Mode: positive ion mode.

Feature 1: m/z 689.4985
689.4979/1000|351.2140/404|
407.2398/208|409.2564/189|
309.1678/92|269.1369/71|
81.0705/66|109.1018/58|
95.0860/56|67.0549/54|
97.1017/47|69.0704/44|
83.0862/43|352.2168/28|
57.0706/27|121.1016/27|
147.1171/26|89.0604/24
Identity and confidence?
By mass alone: 147.1171 C11H15+, 109.1018 C8H13+, 97.1017 C7H13+, 95.0860 C7H11+, 89.0604 C4H9O2+, 83.0862 C6H11+, 81.0705 C6H9+, 69.0704 C5H9+, 67.0549 C5H7+, 57.0706 C4H9+. tR 497 s.

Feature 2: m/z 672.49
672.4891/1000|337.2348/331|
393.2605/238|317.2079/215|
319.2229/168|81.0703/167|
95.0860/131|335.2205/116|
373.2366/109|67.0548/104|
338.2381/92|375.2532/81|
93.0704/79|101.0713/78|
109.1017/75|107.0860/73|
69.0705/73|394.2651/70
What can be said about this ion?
By mass alone: 109.1017 C8H13+, 107.0860 C8H11+, 101.0713 C4H9N2O+, 95.0860 C7H11+, 93.0704 C7H9+, 81.0703 C6H9+, 69.0705 C5H9+, 67.0548 C5H7+. tR 498 s.

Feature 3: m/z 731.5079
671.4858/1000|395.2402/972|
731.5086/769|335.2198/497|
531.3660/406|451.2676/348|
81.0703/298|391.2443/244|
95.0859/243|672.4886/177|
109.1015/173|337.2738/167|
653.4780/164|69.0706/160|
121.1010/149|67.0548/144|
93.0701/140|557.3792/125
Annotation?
By mass alone: 109.1015 C8H13+, 95.0859 C7H11+, 93.0701 C7H9+, 81.0703 C6H9+, 69.0706 C5H9+, 67.0548 C5H7+. tR 498 s.

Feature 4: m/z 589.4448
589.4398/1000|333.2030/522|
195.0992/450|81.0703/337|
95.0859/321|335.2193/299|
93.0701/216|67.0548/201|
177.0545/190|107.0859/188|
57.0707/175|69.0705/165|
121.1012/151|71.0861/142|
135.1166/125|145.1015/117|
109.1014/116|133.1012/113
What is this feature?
By mass alone: 145.1015 C11H13+, 109.1014 C8H13+, 107.0859 C8H11+, 95.0859 C7H11+, 93.0701 C7H9+, 81.0703 C6H9+, 71.0861 C5H11+, 69.0705 C5H9+, 67.0548 C5H7+, 57.0707 C4H9+. tR 498 s.

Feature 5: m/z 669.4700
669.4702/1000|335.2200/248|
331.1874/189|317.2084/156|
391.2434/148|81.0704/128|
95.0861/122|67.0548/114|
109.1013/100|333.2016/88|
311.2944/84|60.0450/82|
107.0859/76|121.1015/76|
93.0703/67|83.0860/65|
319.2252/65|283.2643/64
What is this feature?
By mass alone: 109.1013 C8H13+, 107.0859 C8H11+, 95.0861 C7H11+, 93.0703 C7H9+, 83.0860 C6H11+, 81.0704 C6H9+, 67.0548 C5H7+, 60.0450 C2H6NO+. tR 497 s.

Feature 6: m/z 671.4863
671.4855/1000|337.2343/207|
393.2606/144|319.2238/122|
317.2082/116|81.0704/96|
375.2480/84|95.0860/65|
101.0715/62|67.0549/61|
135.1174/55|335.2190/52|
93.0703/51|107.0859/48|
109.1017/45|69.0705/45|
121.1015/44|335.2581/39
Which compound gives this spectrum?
By mass alone: 109.1017 C8H13+, 107.0859 C8H11+, 101.0715 C4H9N2O+, 95.0860 C7H11+, 93.0703 C7H9+, 81.0704 C6H9+, 69.0705 C5H9+, 67.0549 C5H7+. tR 497 s.

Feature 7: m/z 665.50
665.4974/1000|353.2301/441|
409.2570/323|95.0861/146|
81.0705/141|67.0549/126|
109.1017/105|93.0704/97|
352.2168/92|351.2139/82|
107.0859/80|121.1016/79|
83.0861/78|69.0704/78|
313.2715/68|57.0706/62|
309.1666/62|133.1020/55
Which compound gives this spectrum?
By mass alone: 109.1017 C8H13+, 107.0859 C8H11+, 95.0861 C7H11+, 93.0704 C7H9+, 83.0861 C6H11+, 81.0705 C6H9+, 69.0704 C5H9+, 67.0549 C5H7+, 57.0706 C4H9+. tR 498 s.

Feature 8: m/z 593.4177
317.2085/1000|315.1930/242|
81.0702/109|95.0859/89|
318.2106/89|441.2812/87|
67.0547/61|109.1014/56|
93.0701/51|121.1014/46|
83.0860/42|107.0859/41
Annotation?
By mass alone: 109.1014 C8H13+, 95.0859 C7H11+, 93.0701 C7H9+, 81.0702 C6H9+, 67.0547 C5H7+. tR 497 s.

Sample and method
Organism or sample type: Euphorbiaceae
MS platform: Q-Exactive Plus
Preparation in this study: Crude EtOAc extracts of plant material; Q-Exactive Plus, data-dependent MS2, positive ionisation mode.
Extract: ethyl acetate
Method: Q-Exactive Plus, ddMS2, positive mode
Setting: New Caledonia
Material: plant crude extract
Dataset: New Caledonian Euphorbiaceae part1
